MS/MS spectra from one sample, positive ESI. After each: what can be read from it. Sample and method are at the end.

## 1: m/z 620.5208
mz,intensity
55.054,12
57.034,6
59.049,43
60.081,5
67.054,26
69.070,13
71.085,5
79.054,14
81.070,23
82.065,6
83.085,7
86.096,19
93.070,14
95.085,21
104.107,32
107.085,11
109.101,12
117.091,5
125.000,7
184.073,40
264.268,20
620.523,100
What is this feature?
By mass alone: 117.091 C6H13O2+, 109.101 C8H13+, 107.085 C8H11+, 104.107 C5H14NO+, 95.085 C7H11+, 93.070 C7H9+, 86.096 C5H12N+, 83.085 C6H11+, 82.065 C5H8N+, 81.070 C6H9+, 79.054 C6H7+, 71.085 C5H11+, 69.070 C5H9+, 67.054 C5H7+, 60.081 C3H10N+, 59.049 C3H7O+, 57.034 C3H5O+, 55.054 C4H7+. RT = 240 s

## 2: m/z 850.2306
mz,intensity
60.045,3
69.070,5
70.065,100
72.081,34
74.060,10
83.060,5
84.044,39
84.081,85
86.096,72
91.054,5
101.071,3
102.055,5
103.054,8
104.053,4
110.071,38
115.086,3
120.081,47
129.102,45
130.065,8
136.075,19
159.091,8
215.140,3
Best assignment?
By mass alone: 159.091 C10H11N2+, 136.075 C8H10NO+, 130.065 C9H8N+, 129.102 C6H13N2O+, 120.081 C8H10N+, 110.071 C5H8N3+, 103.054 C8H7+, 86.096 C5H12N+, 84.081 C5H10N+, 84.044 C4H6NO+, 74.060 C3H8NO+, 72.081 C4H10N+, 70.065 C4H8N+. RT = 362 s

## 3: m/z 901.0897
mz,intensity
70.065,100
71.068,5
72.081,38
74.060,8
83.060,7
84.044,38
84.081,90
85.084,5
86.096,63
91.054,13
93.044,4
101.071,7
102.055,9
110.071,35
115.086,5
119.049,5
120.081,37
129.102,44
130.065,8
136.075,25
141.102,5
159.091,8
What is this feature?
By mass alone: 159.091 C10H11N2+, 136.075 C8H10NO+, 130.065 C9H8N+, 129.102 C6H13N2O+, 120.081 C8H10N+, 115.086 C5H11N2O+, 110.071 C5H8N3+, 102.055 C4H8NO2+, 101.071 C4H9N2O+, 91.054 C7H7+, 86.096 C5H12N+, 84.081 C5H10N+, 84.044 C4H6NO+, 83.060 C4H7N2+, 74.060 C3H8NO+, 72.081 C4H10N+, 70.065 C4H8N+. RT = 352 s

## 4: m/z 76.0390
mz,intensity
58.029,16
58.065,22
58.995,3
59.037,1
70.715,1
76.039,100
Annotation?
C2H6NO2+; most likely C2H5NO2 as [M+H]+. No structure assigned. RT = 188 s

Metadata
Source: Mus musculus
Mass spectrometer: Q Exactive
Preparation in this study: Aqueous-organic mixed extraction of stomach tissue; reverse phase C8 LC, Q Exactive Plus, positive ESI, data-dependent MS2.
Method: C8 reverse phase, positive ESI, Q Exactive Plus, ddMS2
Time: 12 days
Material: stomach tissue
Stomach position: right
Health: uninfected
Project: Mice GIMap Stomach Positive
Accession: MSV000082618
